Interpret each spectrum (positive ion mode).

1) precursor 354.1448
120.0808 11 C8H10N+
130.0651 29 C9H8N+
150.0550 76 C8H8NO2+
152.0706 52 C8H10NO2+
159.0918 19 C10H11N2+
163.0866 16 C9H11N2O+
175.0866 17 C10H11N2O+
181.0972 11 C9H13N2O2+
207.0765 17 C10H11N2O3+
211.1441 34
225.0870 80 C10H13N2O4+
249.1022 18 C16H13N2O+
267.1127 24 C16H15N2O2+
275.1178 55 C18H15N2O+
281.1284 100 C17H17N2O2+
292.1446 49 C18H18N3O+
293.1285 48 C18H17N2O2+
309.1445 11
309.1807 26
310.1552 48 C18H20N3O2+
319.1653 29
354.1448 39 C19H20N3O4+ precursor
Interpretation: [M+H]+ of C19H19N3O4; a weak lead is Cc1ncc(CO)c(C2NC(C(=O)O)Cc3c2[nH]c2ccccc32)c1O or something close to it. Observed at 2.4 min.
Ranked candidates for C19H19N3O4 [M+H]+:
- Cc1ncc(CO)c(C2NC(C(=O)O)Cc3c2[nH]c2ccccc32)c1O 40%
- Cc1ncc(CO)c(C=NC(Cc2c[nH]c3ccccc23)C(=O)O)c1O 5%
- O=C(O)C1=CC(=CC=NC(Cc2c[nH]c3ccccc23)C(=O)O)CCN1 4%
- something else 51%

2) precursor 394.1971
120.0808 13 C8H10N+
166.0863 19 C9H12NO2+
201.1233 26 C9H17N2O3+
229.1183 28 C10H17N2O4+
235.1077 26 C12H15N2O3+
277.1182 7 C14H17N2O4+
281.1132 100 C13H17N2O5+
282.1168 9
394.1963 11 C19H28N3O6+ precursor
Interpretation: [M+H]+ of C19H27N3O6; a weak lead is Leu-Asp-Phe, CC(C)CC(N)C(=O)NC(CC(=O)O)C(=O)NC(Cc1ccccc1)C(=O)O or something close to it. Observed at 2.4 min.

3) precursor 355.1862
139.0865 5 C7H11N2O+
150.0550 5 C8H8NO2+
167.0815 9 C8H11N2O2+
190.0532 6
194.1174 17 C11H16NO2+
211.1440 91 C11H19N2O2+
212.1280 11 C11H18NO3+
212.1475 6
221.1284 13 C12H17N2O2+
223.1440 14 C12H19N2O2+
235.1077 5 C12H15N2O3+
281.1281 5
289.1545 4 C16H21N2O3+
307.1653 5 C16H23N2O4+
309.1807 79 C16H25N2O4+
310.1842 6
319.1651 100 C17H23N2O4+
320.1685 10
337.1755 16 C17H25N2O5+
355.1862 98 C17H27N2O6+ precursor
Interpretation: [M+H]+ of C17H26N2O6; a weak lead is CC(C)CC1C(=O)N2CCCC2C2(O)OC(C(=O)O)(C(C)C)C(=O)N12 or something close to it. Observed at 2.4 min.
Ranked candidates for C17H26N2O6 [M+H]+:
- CC(C)CC1C(=O)N2CCCC2C2(O)OC(C(=O)O)(C(C)C)C(=O)N12 27%
- something else 73%

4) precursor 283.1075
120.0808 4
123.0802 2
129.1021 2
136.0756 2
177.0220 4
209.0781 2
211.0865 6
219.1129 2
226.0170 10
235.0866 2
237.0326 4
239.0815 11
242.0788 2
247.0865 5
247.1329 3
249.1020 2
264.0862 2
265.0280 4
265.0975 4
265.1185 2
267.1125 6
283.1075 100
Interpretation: Likely formula C16H14N2O3 ([M+H]+, ion C16H15N2O3+). Observed at 2.4 min.

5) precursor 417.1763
116.0706 79 C5H10NO2+
130.0652 6 C9H8N+
132.0808 20 C9H10N+
143.0451 25 C5H7N2O3+
159.0918 5 C10H11N2+
187.0866 30 C11H11N2O+
256.1080 15 C14H14N3O2+
267.0764 5 C15H11N2O3+
274.1186 100 C14H16N3O3+
275.1221 9
284.1030 43 C15H14N3O3+
302.1135 25 C15H16N3O4+
Interpretation: Likely NC(CC(=O)O)C(=O)NC(Cc1c[nH]c2ccccc12)C(=O)N1CCCC1C(=O)O or a close isomer (C20H24N4O6, [M+H]+). Likely class: Carboxylic acids and derivatives. Observed at 2.5 min.
Ranked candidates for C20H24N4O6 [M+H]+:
- NC(CC(=O)O)C(=O)NC(Cc1c[nH]c2ccccc12)C(=O)N1CCCC1C(=O)O 72%
- something else 28%

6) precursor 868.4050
195.1128 27 C10H15N2O2+
216.0978 7 C8H14N3O4+
227.1026 20 C10H15N2O4+
278.1133 10 C13H16N3O4+
296.1241 17
296.1605 23
324.1554 100
325.1589 8
340.1867 8
393.1765 12
409.2445 18
437.2396 27
455.2504 6
494.2245 10
504.2093 5
522.2193 41
551.2826 18
608.3433 7
635.3028 8
653.3137 5
670.3408 50
671.3444 12
Interpretation: Best ion formula, uncertain: C37H58N9O15+. A better scan would help confirm this. Observed at 2.5 min.

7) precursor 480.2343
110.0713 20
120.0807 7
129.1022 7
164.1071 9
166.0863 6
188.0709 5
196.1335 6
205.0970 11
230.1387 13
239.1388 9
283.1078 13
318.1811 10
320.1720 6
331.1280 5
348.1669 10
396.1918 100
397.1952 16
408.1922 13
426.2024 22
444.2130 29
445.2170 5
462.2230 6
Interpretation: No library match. Candidate ion formulas, none certain: C23H34N3O8+, score 0.59. The first would be C23H33N3O8 as [M+H]+. Assuming C23H34N3O8+: main product ions: 462.2230 C23H32N3O7+, 444.2130 C23H30N3O6+, 426.2024 C23H28N3O5+, 408.1922 C23H26N3O4+, 396.1918 C22H26N3O4+, 348.1669 C15H26NO8+, 331.1280 C17H19N2O5+, 320.1720 C14H26NO7+, 318.1811 C17H24N3O3+, 239.1388 C12H19N2O3+, 230.1387 C11H20NO4+, 205.0970 C11H13N2O2+, 196.1335 C11H18NO2+, 188.0709 C11H10NO2+, 166.0863 C9H12NO2+, 164.1071 C10H14NO+, 129.1022 C6H13N2O+, 120.0807 C8H10N+, 110.0713 C5H8N3+. Precursor loses 2 H2O to 444.2130, 3 H2O to 426.2024, C6H10O5 to 318.1811. Observed at 2.5 min.

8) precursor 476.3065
116.0706 13
120.0808 8
129.1023 6
131.0702 4 C6H11O3+
133.0860 100 C6H13O3+
169.1336 14
177.1122 28 C8H17O4+
197.1284 7
221.1382 4 C10H21O5+
263.1388 8
281.1133 5
459.2799 8 C20H43O11+
Interpretation: Likely decaethylene glycol, OCCOCCOCCOCCOCCOCCOCCOCCOCCOCCO or a close isomer (C20H42O11, [M+NH4]+). Observed at 2.6 min.
Ranked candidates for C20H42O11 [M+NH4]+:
- decaethylene glycol, OCCOCCOCCOCCOCCOCCOCCOCCOCCOCCO 37%
- something else 63%

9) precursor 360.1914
116.0706 18 C5H10NO2+
120.0807 8 C8H10N+
132.1019 6 C6H14NO2+
166.0975 8 C8H12N3O+
174.0872 6 C6H12N3O3+
183.1128 5 C9H15N2O2+
201.1233 53 C9H17N2O3+
217.1336 100 C13H17N2O+
218.1372 7
229.1182 10 C10H17N2O4+
245.1284 34 C14H17N2O2+
263.1391 12 C14H19N2O3+
300.1343 7 C16H18N3O3+
Interpretation: [M+H]+ of C19H25N3O4; a weak lead is Pro-Phe-Pro, O=C(NC(Cc1ccccc1)C(=O)N1CCCC1C(=O)O)C1CCCN1 or something close to it. Likely class: Polypeptides. Observed at 2.6 min.
Ranked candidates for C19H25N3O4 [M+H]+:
- Pro-Phe-Pro, O=C(NC(Cc1ccccc1)C(=O)N1CCCC1C(=O)O)C1CCCN1 69%
- Phe-Pro-Pro, NC(Cc1ccccc1)C(=O)N1CCCC1C(=O)N1CCCC1C(=O)O 7%
- something else 24%

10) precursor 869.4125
129.1022 8 C6H13N2O+
147.1127 9 C6H15N2O2+
159.0917 18 C10H11N2+
204.1343 12 C8H18N3O3+
283.1765 5
301.1869 100
302.1906 8
400.2560 5
442.1720 15
470.1671 26
869.4141 17 C40H57N10O12+ precursor
Interpretation: Best ion formula, uncertain: C40H57N10O12+. Observed at 2.7 min.
Ranked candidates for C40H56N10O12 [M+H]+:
- CC(C)C(NC(=O)C(Cc1c[nH]c2ccccc12)NC(=O)CNC(=O)C(CC(=O)O)NC(=O)C1CCC(=O)N1)C(=O)N1CCCC1C(=O)NCC(=O)NC(CCCCN)C(=O)O (in silico) 13%
- something else 87%

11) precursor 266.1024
101.0233 11 C4H5O3+ (piece *C(=O)CCC(=O)O)
120.0807 100 C8H10N+ phenylalanine immonium
121.0841 4
144.0808 25 C10H10N+
166.0863 28 C9H12NO2+ (piece *NC(Cc1ccccc1)C(=O)O)
202.0861 43 C12H12NO2+
220.0968 13 C12H14NO3+
230.0811 7 C13H12NO3+
248.0917 10 C13H14NO4+
Interpretation: [M+H]+ of C13H15NO5, probably N-succinyl-phenylalanine, O=C(O)CCC(=O)NC(Cc1ccccc1)C(=O)O. Likely class: Carboxylic acids and derivatives. Observed at 2.7 min.
Ranked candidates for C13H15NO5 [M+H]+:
- N-succinyl-phenylalanine, O=C(O)CCC(=O)NC(Cc1ccccc1)C(=O)O 74%
- something else 26%

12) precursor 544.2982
171.1128 17 C8H15N2O2+
181.0971 7 C9H13N2O2+
199.1077 64 C9H15N2O3+
200.1112 4
201.1233 18 C9H17N2O3+
219.1340 21 C9H19N2O4+
229.1183 12 C10H17N2O4+
280.1658 4 C14H22N3O3+
298.1761 24 C14H24N3O4+
316.1867 100 C14H26N3O5+
317.1903 8
Interpretation: Best ion formula, uncertain: C24H42N5O9+. Observed at 2.7 min.

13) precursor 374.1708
120.0808 99 C8H10N+
166.0863 100 C9H12NO2+
167.0896 4
181.0971 88 C9H13N2O2+
209.0920 69 C10H13N2O3+
215.1390 4 C10H19N2O3+
263.1390 6 C14H19N2O3+
Interpretation: Likely formula C19H23N3O5 ([M+H]+, ion C19H24N3O5+). Observed at 2.8 min.
Ranked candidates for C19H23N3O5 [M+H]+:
- O=C1CCC(C(=O)N2CCCC2C(=O)NC(Cc2ccccc2)C(=O)O)N1 (in silico) 12%
- O=C1CCC(C(=O)NC(Cc2ccccc2)C(=O)N2CCCC2C(=O)O)N1 5%
- something else 83%

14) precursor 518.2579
306.1058 5
373.1847 5 C17H26N4NaO4+
401.1794 3 C18H26N4NaO5+
419.1899 39 C18H28N4NaO6+
420.1932 4
518.2584 100 C23H37N5NaO7+ precursor
Interpretation: Likely formula C23H37N5O7 ([M+Na]+, ion C23H37N5NaO7+). Likely class: Polypeptides. Observed at 2.8 min.
Ranked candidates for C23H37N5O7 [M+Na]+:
- CC(C)CC(NC(=O)C1CCCN1C(=O)CNC(=O)C1CCC(=O)N1)C(=O)NC(C(=O)O)C(C)C (in silico) 6%
- CCC(C)C(NC(=O)C1CCCN1C(=O)CNC(=O)C1CCC(=O)N1)C(=O)NC(C(=O)O)C(C)C (in silico) 6%
- something else 88%

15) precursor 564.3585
110.0712 4
116.0706 7
129.1023 11
130.0861 5
131.0701 5 C6H11O3+
133.0859 100 C6H13O3+ (piece *CCOCCOCCO)
177.1120 25 C8H17O4+ (piece *CCOCCOCCOCCO)
201.1228 4
229.1544 5
263.1389 5
Interpretation: [M+NH4]+ of C24H50O13, probably dodecaethylene glycol, OCCOCCOCCOCCOCCOCCOCCOCCOCCOCCOCCOCCO. Likely class: Organooxygen compounds. Observed at 2.9 min.
Ranked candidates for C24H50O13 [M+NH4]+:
- dodecaethylene glycol, OCCOCCOCCOCCOCCOCCOCCOCCOCCOCCOCCOCCO 87%
- something else 13%

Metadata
Sample origin: Streptomyces sp.
MS platform: Q Exactive
Study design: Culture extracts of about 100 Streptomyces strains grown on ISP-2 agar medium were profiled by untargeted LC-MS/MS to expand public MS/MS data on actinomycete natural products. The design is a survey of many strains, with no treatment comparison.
Extract: methanol
Method: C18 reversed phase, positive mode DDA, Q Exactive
Material: culture extract
Medium: ISP-2 agar
Time: 14 days
Data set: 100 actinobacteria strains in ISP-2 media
